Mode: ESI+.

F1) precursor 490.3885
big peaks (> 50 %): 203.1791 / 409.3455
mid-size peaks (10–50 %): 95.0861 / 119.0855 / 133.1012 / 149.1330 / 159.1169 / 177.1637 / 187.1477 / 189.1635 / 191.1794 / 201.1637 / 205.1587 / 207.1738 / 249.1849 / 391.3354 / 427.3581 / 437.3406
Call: [M+NH4]+ of C30H48O4; probably Maslinic acid, CC1(C)CCC2(C(=O)O)CCC3(C)C(=CCC4C5(C)CC(O)C(O)C(C)(C)C5CCC43C)C2C1 or a near isomer. tR 451 s.
Peak formulas, by exact mass: 437.3406: C30H45O2+ loss of 2 H2O + NH3 | 427.3581: C29H47O2+ loss of CH5NO2 | 409.3455: C29H45O+ loss of CH7NO3 | 391.3354: C29H43+ loss of CH9NO4 | 249.1849: C16H25O2+ | 207.1738: C14H23O+ | 205.1587: C14H21O+ | 203.1791: C15H23+ | 201.1637: C15H21+ | 191.1794: C14H23+ | 189.1635: C14H21+ | 187.1477: C14H19+ | 177.1637: C13H21+ | 159.1169: C12H15+ | 149.1330: C11H17+ | 133.1012: C10H13+ | 119.0855: C9H11+ | 95.0861: C7H11+
Possible structures for C30H48O4 [M+NH4]+ (probability): Maslinic acid, CC1(C)CCC2(C(=O)O)CCC3(C)C(=CCC4C5(C)CC(O)C(O)C(C)(C)C5CCC43C)C2C1 (0.33) | Corosolic acid, CC1CCC2(C(=O)O)CCC3(C)C(=CCC4C5(C)CC(O)C(O)C(C)(C)C5CCC43C)C2C1C (0.20) | something else (0.47)

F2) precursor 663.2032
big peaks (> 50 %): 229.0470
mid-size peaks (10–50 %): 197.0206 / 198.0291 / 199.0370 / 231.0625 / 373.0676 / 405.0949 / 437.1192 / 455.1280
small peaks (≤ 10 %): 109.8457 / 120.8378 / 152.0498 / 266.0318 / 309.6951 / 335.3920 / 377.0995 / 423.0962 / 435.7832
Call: Likely formula C33H36O13 ([M+Na]+, ion C33H36NaO13+). tR 302 s.
Peak formulas, by exact mass: 405.0949: C21H18NaO7+ | 377.0995: C20H18NaO6+ | 373.0676: C20H14NaO6+ | 231.0625: C11H12NaO4+ | 229.0470: C11H10NaO4+ | 199.0370: C10H8NaO3+ | 198.0291: C10H7NaO3+• | 197.0206: C10H6NaO3+

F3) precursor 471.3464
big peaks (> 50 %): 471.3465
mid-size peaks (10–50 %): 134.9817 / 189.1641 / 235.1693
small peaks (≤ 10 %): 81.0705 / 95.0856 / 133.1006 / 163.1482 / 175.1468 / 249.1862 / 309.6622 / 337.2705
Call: Likely formula C30H46O4 ([M+H]+, ion C30H47O4+). Likely class: Prenol lipids. tR 376 s.
Peak formulas, by exact mass: 471.3465: C30H47O4+ precursor | 235.1693: C15H23O2+ | 189.1641: C14H21+ | 163.1482: C12H19+ | 133.1006: C10H13+ | 95.0856: C7H11+ | 81.0705: C6H9+
Possible structures for C30H46O4 [M+H]+ (probability): enoxolone, CC1(C(=O)O)CCC2(C)CCC3(C)C(=CC(=O)C4C5(C)CCC(O)C(C)(C)C5CCC43C)C2C1 (0.30) | Gypsogenin, CC1(C)CCC2(C(=O)O)CCC3(C)C(=CCC4C5(C)CCC(O)C(C)(C=O)C5CCC43C)C2C1 (0.13) | CC12CC3C4=CCC5C6(C)CCC(O)C(C)(C)C6CCC5(C)C4(C)CCC3(C)C(O)C1OC2=O (0.12) | CC1(C)CCC2(C(=O)O)CCC3(C)C(=CC(=O)C4C5(C)CCC(O)C(C)(C)C5CCC43C)C2C1 (0.09) | CC1(C(=O)O)CCC2(C)CCC3(C)C(=CCC4C5(C)CCC(O)C(C)(C=O)C5CCC43C)C2C1 (0.05) | something else (0.31)

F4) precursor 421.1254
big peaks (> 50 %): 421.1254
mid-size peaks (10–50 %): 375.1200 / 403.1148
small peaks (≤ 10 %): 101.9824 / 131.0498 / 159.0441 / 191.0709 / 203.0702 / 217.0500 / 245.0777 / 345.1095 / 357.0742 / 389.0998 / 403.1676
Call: Likely formula C22H22O7 ([M+Na]+, ion C22H22NaO7+). tR 299 s.
Peak formulas, by exact mass: 421.1254: C22H22NaO7+ precursor | 403.1148: C22H20NaO6+ loss of H2O | 389.0998: C21H18NaO6+ loss of CH4O | 375.1200: C21H20NaO5+ loss of CH2O2 | 345.1095: C20H18NaO4+ loss of C2H4O3 | 217.0500: C12H9O4+ | 203.0702: C12H11O3+ | 191.0709: C11H11O3+

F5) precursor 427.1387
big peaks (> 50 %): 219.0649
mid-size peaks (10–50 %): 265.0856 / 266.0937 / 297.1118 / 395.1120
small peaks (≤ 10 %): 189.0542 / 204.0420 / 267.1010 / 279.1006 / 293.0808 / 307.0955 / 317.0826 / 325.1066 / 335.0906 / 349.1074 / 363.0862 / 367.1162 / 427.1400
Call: Best ion formula, uncertain: C23H23O8+. tR 295 s.
Peak formulas, by exact mass: 427.1400: C23H23O8+ precursor | 395.1120: C22H19O7+ loss of CH4O | 349.1074: C21H17O5+ loss of C2H6O3 | 335.0906: C20H15O5+ loss of C3H8O3 | 325.1066: C19H17O5+ loss of C4H6O3 | 297.1118: C18H17O4+ loss of C5H6O4 | 293.0808: C18H13O4+ loss of C5H10O4 | 266.0937: C17H14O3+• | 265.0856: C17H13O3+ loss of C6H10O5 | 219.0649: C12H11O4+

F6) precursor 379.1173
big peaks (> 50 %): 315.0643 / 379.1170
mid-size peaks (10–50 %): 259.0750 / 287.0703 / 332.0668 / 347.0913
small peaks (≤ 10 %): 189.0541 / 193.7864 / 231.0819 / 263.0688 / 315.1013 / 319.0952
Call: Likely formula C22H18O6 ([M+H]+, ion C22H19O6+). tR 382 s.

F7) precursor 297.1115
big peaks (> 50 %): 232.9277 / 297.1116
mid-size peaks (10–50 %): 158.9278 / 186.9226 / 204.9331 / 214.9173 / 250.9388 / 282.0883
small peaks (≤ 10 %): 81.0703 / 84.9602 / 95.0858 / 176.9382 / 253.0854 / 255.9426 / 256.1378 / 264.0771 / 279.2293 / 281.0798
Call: Reads as inorganic or metal-containing ion. tR 334 s.

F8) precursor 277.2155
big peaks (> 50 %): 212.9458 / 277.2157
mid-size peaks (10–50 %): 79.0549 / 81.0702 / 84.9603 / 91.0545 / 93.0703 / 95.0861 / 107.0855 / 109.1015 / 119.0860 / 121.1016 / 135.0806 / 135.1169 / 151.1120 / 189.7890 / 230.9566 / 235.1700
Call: Ion formula C18H29O2+; adduct and structure open. tR 309 s.
Peak formulas, by exact mass: 277.2157: C18H29O2+ precursor | 235.1700: C15H23O2+ loss of C3H6 | 151.1120: C10H15O+ loss of C8H14O | 135.1169: C10H15+ loss of C8H14O2 | 135.0806: C9H11O+ loss of C9H18O | 121.1016: C9H13+ loss of C9H16O2 | 119.0860: C9H11+ loss of C9H18O2 | 109.1015: C8H13+ loss of C10H16O2 | 107.0855: C8H11+ loss of C10H18O2 | 95.0861: C7H11+ loss of C11H18O2 | 93.0703: C7H9+ loss of C11H20O2 | 91.0545: C7H7+ loss of C11H22O2 | 81.0702: C6H9+ loss of C12H20O2 | 79.0549: C6H7+ loss of C12H22O2

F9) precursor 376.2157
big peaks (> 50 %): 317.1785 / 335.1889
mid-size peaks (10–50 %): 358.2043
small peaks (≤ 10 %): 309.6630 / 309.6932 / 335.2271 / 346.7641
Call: Formula candidates: C18H34NO5S+, score 0.17. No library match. tR 369 s.

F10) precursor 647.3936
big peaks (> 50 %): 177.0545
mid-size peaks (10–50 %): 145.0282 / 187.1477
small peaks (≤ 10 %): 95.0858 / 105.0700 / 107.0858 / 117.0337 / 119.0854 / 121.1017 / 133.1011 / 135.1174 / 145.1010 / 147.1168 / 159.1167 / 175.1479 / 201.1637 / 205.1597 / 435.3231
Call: Likely formula C40H54O7 ([M+H]+, ion C40H55O7+). tR 379 s.
Peak formulas, by exact mass: 201.1637: C15H21+ | 187.1477: C14H19+ | 177.0545: C10H9O3+ | 175.1479: C13H19+ | 147.1168: C11H15+ | 145.1010: C11H13+ | 145.0282: C9H5O2+ | 133.1011: C10H13+ | 117.0337: C8H5O+ | 107.0858: C8H11+ | 95.0858: C7H11+
Possible structures for C40H54O7 [M+H]+ (probability): COc1cc(C=CC(=O)OC2CCC3(C)C(CCC4(C)C3C(=O)C=C3C5C(C)C(C)CCC5(C(=O)O)CCC34C)C2(C)C)ccc1O (in silico) (0.08) | COc1cc(C=CC(=O)OC2CCC3(C)C(CCC4(C)C3C(=O)C=C3C5CC(C)(C)CCC5(C(=O)O)CCC34C)C2(C)C)ccc1O (in silico) (0.03) | something else (0.89)

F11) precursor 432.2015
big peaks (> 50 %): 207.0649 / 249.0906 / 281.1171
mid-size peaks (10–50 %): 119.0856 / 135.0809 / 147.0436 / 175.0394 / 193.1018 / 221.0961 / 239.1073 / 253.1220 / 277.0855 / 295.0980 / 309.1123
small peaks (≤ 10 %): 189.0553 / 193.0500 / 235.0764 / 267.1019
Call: Reads as calcium adduct ion (CaC17H34N3O7+). tR 316 s.

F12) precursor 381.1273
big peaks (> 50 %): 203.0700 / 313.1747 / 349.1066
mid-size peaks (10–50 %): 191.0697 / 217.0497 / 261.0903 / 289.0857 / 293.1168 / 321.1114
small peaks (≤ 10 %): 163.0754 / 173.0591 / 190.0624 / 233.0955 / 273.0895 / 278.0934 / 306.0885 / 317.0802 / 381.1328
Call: Reads as calcium adduct ion (CaC17H27NO4S+). tR 352 s.

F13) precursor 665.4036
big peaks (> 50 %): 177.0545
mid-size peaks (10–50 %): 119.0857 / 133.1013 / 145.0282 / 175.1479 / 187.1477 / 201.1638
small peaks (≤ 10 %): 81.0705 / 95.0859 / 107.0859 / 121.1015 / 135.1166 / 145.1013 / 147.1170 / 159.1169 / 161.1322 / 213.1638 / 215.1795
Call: Likely formula C40H56O8 ([M+H]+, ion C40H57O8+). tR 378 s.
Peak formulas, by exact mass: 215.1795: C16H23+ | 213.1638: C16H21+ | 201.1638: C15H21+ | 187.1477: C14H19+ | 177.0545: C10H9O3+ | 175.1479: C13H19+ | 161.1322: C12H17+ | 159.1169: C12H15+ | 147.1170: C11H15+ | 145.1013: C11H13+ | 145.0282: C9H5O2+ | 135.1166: C10H15+ | 133.1013: C10H13+ | 121.1015: C9H13+ | 119.0857: C9H11+ | 107.0859: C8H11+ | 95.0859: C7H11+ | 81.0705: C6H9+
Possible structures for C40H56O8 [M+H]+ (probability): 3-O-trans-Feruloyleuscaphic acid, COc1cc(C=CC(=O)OC2C(O)CC3(C)C(CCC4(C)C3CC=C3C5C(C(=O)O)(CCC(C)C5(C)O)CCC34C)C2(C)C)ccc1O (0.14) | COc1cc(C=CC(=O)OCC2(C)C(O)C(O)CC3(C)C2CCC2(C)C3CC=C3C4CC(C)(C)CCC4(C(=O)O)CCC32C)ccc1O (in silico) (0.03) | something else (0.83)

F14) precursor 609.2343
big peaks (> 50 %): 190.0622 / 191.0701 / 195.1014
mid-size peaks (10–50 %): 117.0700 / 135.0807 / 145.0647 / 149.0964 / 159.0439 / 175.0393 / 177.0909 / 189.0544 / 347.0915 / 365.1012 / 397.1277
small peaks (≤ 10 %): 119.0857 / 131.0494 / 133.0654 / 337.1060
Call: By mass alone: 149.0964 C10H13O+, 135.0807 C9H11O+, 119.0857 C9H11+, 117.0700 C9H9+. Formula candidates: C33H37O11+, score 0.17. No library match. tR 326 s.

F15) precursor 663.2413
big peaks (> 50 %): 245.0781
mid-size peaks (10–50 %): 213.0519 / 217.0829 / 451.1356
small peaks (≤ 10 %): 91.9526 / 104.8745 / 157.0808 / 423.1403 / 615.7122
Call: Best ion formula, uncertain: C34H40NaO12+. tR 359 s.
Peak formulas, by exact mass: 451.1356: C23H24NaO8+ | 423.1403: C22H24NaO7+ | 245.0781: C12H14NaO4+ | 217.0829: C11H14NaO3+ | 213.0519: C11H10NaO3+

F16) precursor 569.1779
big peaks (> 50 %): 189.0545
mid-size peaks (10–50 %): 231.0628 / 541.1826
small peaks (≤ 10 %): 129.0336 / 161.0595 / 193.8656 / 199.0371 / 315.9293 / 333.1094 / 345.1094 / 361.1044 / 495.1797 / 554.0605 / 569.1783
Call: Losses from the precursor: CO to 541.1826. Formula candidates: C26H34O12P+, score 0.44; C31H30NaO9+, score 0.41; C28H34KO10+, score 0.10. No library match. tR 337 s.

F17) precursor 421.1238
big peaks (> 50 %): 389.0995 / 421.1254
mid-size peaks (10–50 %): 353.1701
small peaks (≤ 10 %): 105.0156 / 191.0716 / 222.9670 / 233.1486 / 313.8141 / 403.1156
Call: Best ion formula, uncertain: C22H22NaO7+. A better scan would help confirm this. tR 333 s.
Peak formulas, by exact mass: 421.1254: C22H22NaO7+ precursor | 403.1156: C22H20NaO6+ loss of H2O | 389.0995: C21H18NaO6+ loss of CH4O

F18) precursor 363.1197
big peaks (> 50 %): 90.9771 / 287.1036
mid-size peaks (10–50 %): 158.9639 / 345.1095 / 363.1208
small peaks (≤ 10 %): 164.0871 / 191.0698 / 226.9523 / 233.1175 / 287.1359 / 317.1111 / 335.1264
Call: Likely formula C20H20O5 ([M+Na]+, ion C20H20NaO5+). tR 311 s.
Peak formulas, by exact mass: 363.1208: C20H20NaO5+ precursor | 345.1095: C20H18NaO4+ loss of H2O | 335.1264: C19H20NaO4+ loss of CO | 287.1036: C18H16NaO2+ loss of C2H4O3 | 191.0698: C11H11O3+ loss of C9H9NaO2

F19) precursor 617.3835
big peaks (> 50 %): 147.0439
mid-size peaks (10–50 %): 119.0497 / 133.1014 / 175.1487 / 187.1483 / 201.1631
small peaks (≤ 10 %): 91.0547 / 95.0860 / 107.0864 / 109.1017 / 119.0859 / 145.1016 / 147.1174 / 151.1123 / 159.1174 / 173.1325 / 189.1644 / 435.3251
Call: Likely formula C39H52O6 ([M+H]+, ion C39H53O6+). tR 372 s.
Peak formulas, by exact mass: 435.3251: C30H43O2+ loss of C9H10O4 | 201.1631: C15H21+ | 189.1644: C14H21+ | 187.1483: C14H19+ | 175.1487: C13H19+ | 173.1325: C13H17+ | 159.1174: C12H15+ | 151.1123: C10H15O+ | 147.1174: C11H15+ | 147.0439: C9H7O2+ | 145.1016: C11H13+ | 133.1014: C10H13+ | 119.0859: C9H11+ | 119.0497: C8H7O+ | 109.1017: C8H13+ | 107.0864: C8H11+ | 95.0860: C7H11+ | 91.0547: C7H7+

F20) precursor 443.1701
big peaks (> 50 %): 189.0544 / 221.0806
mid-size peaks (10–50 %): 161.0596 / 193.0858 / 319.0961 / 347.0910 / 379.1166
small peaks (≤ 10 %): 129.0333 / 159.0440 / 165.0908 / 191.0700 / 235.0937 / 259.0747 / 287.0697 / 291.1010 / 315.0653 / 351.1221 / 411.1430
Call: Best ion formula, uncertain: C24H27O8+. tR 314 s.
Peak formulas, by exact mass: 351.1221: C21H19O5+ loss of C3H8O3 | 347.0910: C21H15O5+ loss of C3H12O3 | 291.1010: C19H15O3+ loss of C5H12O5 | 221.0806: C12H13O4+ | 193.0858: C11H13O3+ | 191.0700: C11H11O3+ | 189.0544: C11H9O3+ | 165.0908: C10H13O2+ | 161.0596: C10H9O2+ | 159.0440: C10H7O2+

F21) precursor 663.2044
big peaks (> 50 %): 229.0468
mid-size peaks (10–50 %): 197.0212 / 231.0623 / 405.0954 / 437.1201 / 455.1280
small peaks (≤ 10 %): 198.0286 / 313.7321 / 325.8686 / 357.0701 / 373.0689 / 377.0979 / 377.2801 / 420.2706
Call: Likely formula C33H36O13 ([M+Na]+, ion C33H36NaO13+). tR 324 s.
Peak formulas, by exact mass: 437.1201: C22H22NaO8+ | 405.0954: C21H18NaO7+ | 373.0689: C20H14NaO6+ | 231.0623: C11H12NaO4+ | 229.0468: C11H10NaO4+ | 197.0212: C10H6NaO3+

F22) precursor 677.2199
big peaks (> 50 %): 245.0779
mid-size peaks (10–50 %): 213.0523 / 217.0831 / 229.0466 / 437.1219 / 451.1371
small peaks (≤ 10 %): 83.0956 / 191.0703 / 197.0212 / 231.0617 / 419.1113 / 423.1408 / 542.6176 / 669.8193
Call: Formula candidates: C29H42O16P+, score 0.53; C34H38NaO13+, score 0.46. The first would be C29H41O16P as [M+H]+. Under C29H42O16P+: main product ions: 451.1371 C18H28O11P+, 437.1219 C17H26O11P+, 423.1408 C17H28O10P+, 419.1113 C17H24O10P+, 245.0779 C7H18O7P+, 229.0466 C6H14O7P+, 217.0831 C6H18O6P+, 213.0523 C6H14O6P+, 197.0212 C5H10O6P+, 191.0703 C11H11O3+. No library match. tR 329 s.

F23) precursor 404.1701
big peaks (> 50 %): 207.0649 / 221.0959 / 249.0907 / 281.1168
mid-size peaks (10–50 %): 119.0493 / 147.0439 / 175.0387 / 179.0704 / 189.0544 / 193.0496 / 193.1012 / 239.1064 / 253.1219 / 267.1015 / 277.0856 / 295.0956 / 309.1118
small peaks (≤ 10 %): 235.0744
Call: Likely formula C21H22O7 ([M+NH4]+, ion C21H26NO7+). tR 316 s.
Peak formulas, by exact mass: 309.1118: C19H17O4+ loss of C2H9NO3 | 295.0956: C18H15O4+ loss of C3H11NO3 | 281.1168: C18H17O3+ loss of C3H9NO4 | 277.0856: C18H13O3+ loss of C3H13NO4 | 267.1015: C17H15O3+ loss of C4H11NO4 | 253.1219: C17H17O2+ loss of C4H9NO5 | 239.1064: C16H15O2+ loss of C5H11NO5 | 221.0959: C16H13O+ loss of C5H13NO6 | 207.0649: C11H11O4+ loss of C10H15NO3 | 193.1012: C15H13+ | 193.0496: C10H9O4+ | 189.0544: C11H9O3+ | 179.0704: C10H11O3+ | 175.0387: C10H7O3+ | 147.0439: C9H7O2+ | 119.0493: C8H7O+

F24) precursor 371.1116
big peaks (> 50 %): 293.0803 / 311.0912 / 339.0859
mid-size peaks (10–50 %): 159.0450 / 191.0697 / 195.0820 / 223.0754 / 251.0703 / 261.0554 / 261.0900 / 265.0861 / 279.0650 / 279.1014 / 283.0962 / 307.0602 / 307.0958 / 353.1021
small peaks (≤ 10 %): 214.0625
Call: Best ion formula, uncertain: C20H19O7+. tR 299 s.
Peak formulas, by exact mass: 353.1021: C20H17O6+ loss of H2O | 339.0859: C19H15O6+ loss of CH4O | 311.0912: C18H15O5+ loss of C2H4O2 | 307.0958: C19H15O4+ loss of CH2O2 + H2O | 307.0602: C18H11O5+ loss of C2H8O2 | 293.0803: C18H13O4+ loss of C2H6O3 | 283.0962: C17H15O4+ loss of C3H4O3 | 279.1014: C18H15O3+ loss of C2H4O4 | 279.0650: C17H11O4+ loss of C3H8O3 | 265.0861: C17H13O3+ loss of C3H6O4 | 261.0554: C17H9O3+ loss of C3H10O4 | 251.0703: C16H11O3+ loss of C4H8O4 | 223.0754: C15H11O2+ loss of C5H8O5 | 191.0697: C11H11O3+ loss of C9H8O4 | 159.0450: C10H7O2+

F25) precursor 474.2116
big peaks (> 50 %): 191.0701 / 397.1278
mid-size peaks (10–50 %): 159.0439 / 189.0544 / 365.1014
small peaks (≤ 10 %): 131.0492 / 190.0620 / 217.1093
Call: Tentatively CCOC(=O)C=Cc1ccc(OCOc2ccc(C=CC(=O)OCC)cc2OC)c(OC)c1 or a related isomer (C25H28O8, [M+NH4]+). Likely class: Cinnamic acids and derivatives. tR 320 s.
Peak formulas, by exact mass: 397.1278: C22H21O7+ loss of C3H11NO | 191.0701: C11H11O3+ | 189.0544: C11H9O3+ | 159.0439: C10H7O2+

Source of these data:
Source: Stachytarpheta cayennensis
MS platform: Q Exactive
Run details: extract: methanol-water (4:1); latitude and longitude as deposited: 21.59 N, 157.96 W; material: plant; method: C18 reverse phase, positive mode, Q Exactive
Project: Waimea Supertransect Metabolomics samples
